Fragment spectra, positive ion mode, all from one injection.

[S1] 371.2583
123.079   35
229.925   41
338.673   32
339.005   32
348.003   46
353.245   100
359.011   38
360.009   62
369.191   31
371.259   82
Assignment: Best ion formula, uncertain: C24H35O3+. Much of the strong signal is not assigned to this ion. Observed at 3.9 min.

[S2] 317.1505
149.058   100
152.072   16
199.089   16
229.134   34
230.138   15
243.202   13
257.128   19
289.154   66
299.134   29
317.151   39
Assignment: C17H21N2O4+; most likely C17H20N2O4 as [M+H]+. No structure assigned. Observed at 3.9 min.

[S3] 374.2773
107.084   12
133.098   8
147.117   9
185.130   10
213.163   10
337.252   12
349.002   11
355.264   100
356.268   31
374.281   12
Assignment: Fragments with one fitting formula: 147.117 C11H15+. Formula: undetermined. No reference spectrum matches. Observed at 3.9 min.

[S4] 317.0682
88.039   11
149.060   86 C9H9O2+ loss of C7H4O5
150.067   13
186.114   11
201.062   13
245.050   20
263.157   12
274.045   17
287.066   10
317.067   100 C16H13O7+ (precursor)
Assignment: Best ion formula, uncertain: C16H13O7+. This scan alone may not settle the call. (p = 0.83). Observed at 4.0 min.

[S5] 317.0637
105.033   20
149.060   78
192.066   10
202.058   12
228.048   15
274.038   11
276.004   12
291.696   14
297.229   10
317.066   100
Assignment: Best ion formula, uncertain: C14H14NaO7+. Observed at 4.0 min.

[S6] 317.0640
75.045   7
149.060   80 C9H9O2+ loss of C7H4O5
150.060   21
206.786   9
217.137   7
228.127   10
274.053   12
289.134   7
314.168   9
317.064   100 C16H13O7+ (precursor)
Assignment: Best ion formula, uncertain: C16H13O7+. This scan alone may not settle the call. (p = 0.84). Observed at 4.0 min.

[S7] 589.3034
283.143   4 C17H19N2O2+
343.166   100 C19H23N2O4+
344.170   16
346.194   5 C22H24N3O+
464.221   14
465.217   6
466.236   9
468.265   4
587.292   7
589.304   11 C33H41N4O6+ (precursor)
Assignment: C33H41N4O6+; most likely C33H40N4O6 as [M+H]+. No structure assigned. Class: Tetrapyrroles and derivatives. (p = 0.75). Observed at 4.0 min.
Candidates for C33H40N4O6 [M+H]+, with the chance of each: C=CC1=C(C)C(CC2=NC(=Cc3[nH]c(CC4NC(=O)C(C)=C4CC)c(C)c3CCC(=O)O)C(CCC(=O)O)=C2C)NC1=O: 48% | C=CC1=C(C)C(=O)NC1CC1=NC(=Cc2[nH]c(CC3NC(=O)C(CC)=C3C)c(C)c2CCC(=O)O)C(CCC(=O)O)=C1C: 5% | none of these: 47%

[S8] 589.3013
333.193   8 C17H25N4O3+
343.165   100 C19H23N2O4+
344.171   24
345.177   8
346.191   15 C22H24N3O+
464.218   18 C26H30N3O5+ loss of C7H11NO
465.225   10 C28H33O6+ loss of C5H8N4
466.230   15 C26H32N3O5+ loss of C7H9NO
587.287   9
589.310   47
Assignment: C33H41N4O6+; most likely C33H40N4O6 as [M+H]+. No structure assigned. Class: Tetrapyrroles and derivatives. (p = 0.79). Observed at 4.0 min.
Candidates for C33H40N4O6 [M+H]+, with the chance of each: C=CC1=C(C)C(CC2=NC(=Cc3[nH]c(CC4NC(=O)C(C)=C4CC)c(C)c3CCC(=O)O)C(CCC(=O)O)=C2C)NC1=O: 43% | C=CC1=C(C)C(=O)NC1CC1=NC(=Cc2[nH]c(CC3NC(=O)C(CC)=C3C)c(C)c2CCC(=O)O)C(CCC(=O)O)=C1C: 6% | none of these: 51%

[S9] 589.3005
333.182   13 C18H25N2O4+
343.165   100 C19H23N2O4+
344.168   25
346.191   18 C22H24N3O+
406.210   12
464.218   34 C26H30N3O5+ loss of C7H11NO
465.223   23
466.222   12 C27H32NO6+ loss of C6H9N3
587.293   14
589.298   99 C33H41N4O6+ (precursor)
Assignment: C33H41N4O6+; most likely C33H40N4O6 as [M+H]+. No structure assigned. Class: Tetrapyrroles and derivatives. (p = 0.75). Observed at 4.1 min.
Candidates for C33H40N4O6 [M+H]+, with the chance of each: C=CC1=C(C)C(CC2=NC(=Cc3[nH]c(CC4NC(=O)C(C)=C4CC)c(C)c3CCC(=O)O)C(CCC(=O)O)=C2C)NC1=O: 41% | C=CC1=C(C)C(=O)NC1CC1=NC(=Cc2[nH]c(CC3NC(=O)C(CC)=C3C)c(C)c2CCC(=O)O)C(CCC(=O)O)=C1C: 5% | none of these: 54%

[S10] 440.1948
88.004   12
145.028   41 C9H5O2+
177.058   100
221.050   12
244.164   14
300.802   12
325.101   18
361.026   14
386.177   12
399.096   15
Assignment: Best ion formula, uncertain: C21H30NO9+. This scan alone may not settle the call. (p = 0.75). Observed at 4.1 min.

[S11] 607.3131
148.076   32 C9H10NO+
166.086   100 C9H12NO2+
167.090   11
273.160   14 C16H21N2O2+
291.168   68
292.175   10 C13H26NO6+
357.143   8
480.210   9 C26H30N3O6+ loss of C7H13NO
482.233   7 C31H32NO4+ loss of C2H11N3O3
607.311   65 C33H43N4O7+ (precursor)
Assignment: C33H43N4O7+; most likely C33H42N4O7 as [M+H]+. No structure assigned. Class: Tetrapyrroles and derivatives. (p = 0.74). Observed at 4.1 min.

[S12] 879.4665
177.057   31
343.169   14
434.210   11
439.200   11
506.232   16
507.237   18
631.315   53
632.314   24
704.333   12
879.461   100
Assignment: The ion is C42H71O19+. This scan alone may not settle the call. Observed at 4.1 min.

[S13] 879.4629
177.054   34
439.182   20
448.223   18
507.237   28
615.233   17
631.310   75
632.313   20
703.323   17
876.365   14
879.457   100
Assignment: Best ion formula, uncertain: C42H71O19+. This scan alone may not settle the call. Observed at 4.1 min.

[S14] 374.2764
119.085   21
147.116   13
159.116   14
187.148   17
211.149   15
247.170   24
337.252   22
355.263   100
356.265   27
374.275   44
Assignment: Fragments with one fitting formula: 119.085 C9H11+. Formula: undetermined. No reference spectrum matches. Observed at 4.2 min.

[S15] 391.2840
159.116   8 C12H15+
161.132   16 C12H17+
207.141   7
337.254   20 C24H33O+ loss of 3 H2O
355.211   7
355.263   100 C24H35O2+ loss of 2 H2O
356.266   20
373.273   93 C24H37O3+ loss of H2O
374.273   21
391.286   12 C24H39O4+ (precursor)
Assignment: [M+H-H2O]+ of C24H40O5; a weak lead is cholic acid, CC(CCC(=O)O)C1CCC2C3C(O)CC4CC(O)CCC4(C)C3CC(O)C12C or something close to it. Class: Steroids and steroid derivatives. (p = 0.57). Observed at 4.2 min.
Candidates, with the chance of each: 3beta-Hydroxy-11-oxo-5beta-cholan-24-oic Acid, CC(CCC(=O)O)C1CCC2C3CCC4CC(O)CCC4(C)C3C(=O)CC12C as [M+H]+: 6% | cholic acid, CC(CCC(=O)O)C1CCC2C3C(O)CC4CC(O)CCC4(C)C3CC(O)C12C as [M+H-H2O]+: 4% | 3a,7k-chenodeoxy-cholic-acid, CC(CCC(=O)O)C1CCC2C3C(=O)CC4CC(O)CCC4(C)C3CCC12C as [M+H]+: 4% | none of these: 86%

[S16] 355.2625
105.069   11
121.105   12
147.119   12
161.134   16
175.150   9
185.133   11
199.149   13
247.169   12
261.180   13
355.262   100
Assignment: Best ion formula, uncertain: C24H35O2+. Observed at 4.2 min.

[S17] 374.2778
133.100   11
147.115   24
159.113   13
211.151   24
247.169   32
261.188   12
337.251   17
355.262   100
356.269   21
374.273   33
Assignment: Neutral losses: H2O to 356.269. Candidate ion formulas, none certain: C22H36N3O2+ (63% of fragment height). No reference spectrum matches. Observed at 4.2 min.

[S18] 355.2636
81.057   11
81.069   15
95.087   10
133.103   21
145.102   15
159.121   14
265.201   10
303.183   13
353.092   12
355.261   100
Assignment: Best ion formula, uncertain: C24H35O2+. Observed at 4.2 min.

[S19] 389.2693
225.123   8
245.152   12 C16H21O2+ loss of C8H16O2
271.172   18 C18H23O2+ loss of C6H14O2
335.238   36 C24H31O+ loss of 3 H2O
336.240   11
353.250   100 C24H33O2+ loss of 2 H2O
354.252   13
371.255   56
372.260   15
389.269   60 C24H37O4+ (precursor)
Assignment: Tentatively 7-Ketodeoxycholic acid, CC(CCC(=O)O)C1CCC2C3C(=O)CC4CC(O)CCC4(C)C3CC(O)C12C (C24H38O5, [M+H-H2O]+). Class: Steroids and steroid derivatives. (p = 0.68). Observed at 4.2 min.
Candidates, with the chance of each: 7-Ketodeoxycholic acid, CC(CCC(=O)O)C1CCC2C3C(=O)CC4CC(O)CCC4(C)C3CC(O)C12C as [M+H-H2O]+: 68% | CC(CCC(=O)O)C1CCC2C3=CCC4CC(O)CCC4(C)C3=CC(O)C21C as [M+H]+: 4% | none of these: 28%

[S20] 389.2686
145.097   14
211.147   18 C16H19+ loss of C8H18O4
243.143   33
245.152   24
307.240   18 C23H31+ loss of CH6O4
335.237   31 C24H31O+ loss of 3 H2O
353.250   100 C24H33O2+ loss of 2 H2O
354.254   24
371.258   67 C24H35O3+ loss of H2O
389.267   84 C24H37O4+ (precursor)
Assignment: Tentatively 3-alpha-7-beta-12-keto, CC(CCC(=O)O)C1CCC2C3C(O)CC4CC(O)CCC4(C)C3CC(=O)C12C (C24H38O5, [M+H-H2O]+). Class: Steroids and steroid derivatives. (p = 0.69). Observed at 4.3 min.
Candidates, with the chance of each: 3-alpha-7-beta-12-keto, CC(CCC(=O)O)C1CCC2C3C(O)CC4CC(O)CCC4(C)C3CC(=O)C12C as [M+H-H2O]+: 69% | 3,12-Diketocholanic acid, CC(CCC(=O)O)C1CCC2C3CCC4CC(=O)CCC4(C)C3CC(=O)C12C as [M+H]+: 17% | none of these: 14%

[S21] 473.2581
124.078   8
133.103   17
193.123   8 C12H17O2+
204.192   8
214.158   9
229.159   12 C16H21O+
275.197   10
357.280   100 C21H41O2S+ loss of C3O5
358.286   21
471.331   10
Assignment: C24H41O7S+; most likely C24H40O7S as [M+H]+. No structure assigned. Class: Steroids and steroid derivatives. (p = 0.79). Observed at 4.4 min.

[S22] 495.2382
128.076   8
168.076   9
177.099   11
187.103   11
379.258   9
397.272   100 C24H38NaO3+ loss of H2O4S
398.261   14
415.285   9 C24H40NaO4+ loss of SO3
475.361   9
483.280   10
Assignment: C24H40NaO7S+; most likely C24H40O7S as [M+Na]+. No structure assigned. This scan alone may not settle the call. (p = 0.74). Observed at 4.4 min.
Candidates for C24H40O7S [M+Na]+, with the chance of each: CC(CCC(=O)O)C1CCC2C3CCC4CC(OS(=O)(=O)O)CCC4(C)C3CC(O)C12C: 18% | Chenodeoxycholic acid sulfate, CC(CCC(=O)O)C1CCC2C3C(OS(=O)(=O)O)CC4CC(O)CCC4(C)C3CCC12C: 4% | deoxycholic acid 12-sulfate, CC(CCC(=O)O)C1CCC2C3CCC4CC(O)CCC4(C)C3CC(OS(=O)(=O)O)C12C: 4% | none of these: 74%

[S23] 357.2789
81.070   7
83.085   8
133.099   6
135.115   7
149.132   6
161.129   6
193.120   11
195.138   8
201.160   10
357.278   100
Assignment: The ion is C24H37O2+. Observed at 4.4 min.

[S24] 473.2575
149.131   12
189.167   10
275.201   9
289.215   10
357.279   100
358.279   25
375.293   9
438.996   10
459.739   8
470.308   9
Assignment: C24H41O7S+; most likely C24H40O7S as [M+H]+. No structure assigned. Observed at 4.4 min.

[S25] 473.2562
135.119   14
175.147   13 C13H19+
177.132   10 C9H21OS+
215.180   9 C16H23+
229.155   7
357.279   100 C21H41O2S+ loss of C3O5
358.283   29
359.283   8
375.287   12 C24H39O3+ loss of H2O4S
471.314   6
Assignment: C24H41O7S+; most likely C24H40O7S as [M+H]+. No structure assigned. Class: Steroids and steroid derivatives. (p = 0.85). Observed at 4.4 min.

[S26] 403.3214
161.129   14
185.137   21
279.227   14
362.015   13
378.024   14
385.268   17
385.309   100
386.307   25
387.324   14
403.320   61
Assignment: Best ion formula, uncertain: C26H43O3+. Much of the strong signal is not assigned to this ion. Observed at 4.4 min.

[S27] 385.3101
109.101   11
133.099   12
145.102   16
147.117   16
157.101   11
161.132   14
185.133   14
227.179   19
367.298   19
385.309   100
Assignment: The ion is C26H41O2+. Observed at 4.4 min.

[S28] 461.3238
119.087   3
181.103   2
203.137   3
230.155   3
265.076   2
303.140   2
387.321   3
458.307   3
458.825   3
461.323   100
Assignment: Best ion formula, uncertain: C28H45O5+. This scan alone may not settle the call. Observed at 4.4 min.

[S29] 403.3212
129.092   10 C7H13O2+
213.161   8
241.195   8 C18H25+ loss of C8H18O3
253.190   9
349.290   20 C26H37+ loss of 3 H2O
367.297   23 C26H39O+ loss of 2 H2O
368.301   8
385.311   100 C26H41O2+ loss of H2O
386.311   16
403.322   55 C26H43O3+ (precursor)
Assignment: [M+H-2H2O]+ of C26H46O5; a weak lead is CC(CCC(O)CCO)C1CCC2C3C(O)CC4CC(O)CCC4(C)C3CC(O)C12C or something close to it. Class: Steroids and steroid derivatives. (p = 0.62). Observed at 4.5 min.

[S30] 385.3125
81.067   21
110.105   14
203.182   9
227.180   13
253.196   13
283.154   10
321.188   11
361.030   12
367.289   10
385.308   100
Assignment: The ion is C26H41O2+. This scan alone may not settle the call. Observed at 4.5 min.

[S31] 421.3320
145.099   27
161.138   14
171.121   15
213.139   12
349.283   14
367.300   39 C26H39O+ loss of 3 H2O
385.309   100 C26H41O2+ loss of 2 H2O
386.316   12
403.323   54 C26H43O3+ loss of H2O
405.326   18
Assignment: C26H45O4+; most likely C26H44O4 as [M+H]+. No structure assigned. Class: Steroids and steroid derivatives. (p = 0.76). Observed at 4.5 min.
Candidates for C26H44O4 [M+H]+, with the chance of each: Obeticholic acid, CCC1C(O)C2C3CCC(C(C)CCC(=O)O)C3(C)CCC2C2(C)CCC(O)CC12: 26% | CCC1(O)CC2CC(O)CCC2(C)C2CCC3(C)C(C(C)CCC(=O)O)CCC3C21: 8% | C=C(C)CCC(C)C1CCC2C3CC(O)C4(O)CC(O)CCC4(CO)C3CCC12C: 4% | none of these: 62%

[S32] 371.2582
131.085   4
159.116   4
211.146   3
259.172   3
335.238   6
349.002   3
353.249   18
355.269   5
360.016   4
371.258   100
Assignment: The ion is C24H35O3+. May be an in-source fragment. Observed at 4.5 min.

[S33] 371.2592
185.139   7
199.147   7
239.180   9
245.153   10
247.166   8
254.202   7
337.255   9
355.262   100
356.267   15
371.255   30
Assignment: The ion is C24H35O3+. May be an in-source fragment. Observed at 4.5 min.

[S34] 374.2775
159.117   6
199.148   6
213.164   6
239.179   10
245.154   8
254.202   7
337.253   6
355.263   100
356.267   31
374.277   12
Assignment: Fragments with one fitting formula: 159.117 C12H15+. Formula: undetermined. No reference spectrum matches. Observed at 4.5 min.

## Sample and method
Organism: Homo sapiens
Mass spectrometer: impact
Preparation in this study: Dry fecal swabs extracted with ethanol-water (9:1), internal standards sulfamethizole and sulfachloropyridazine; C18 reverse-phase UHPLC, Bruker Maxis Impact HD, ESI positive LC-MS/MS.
Run details: time: day 18; extract: ethanol-water (9:1); material: feces; method: C18 reverse phase, ESI positive, Maxis Impact HD; clinical group: healthy
Study: Malawi Legume Study
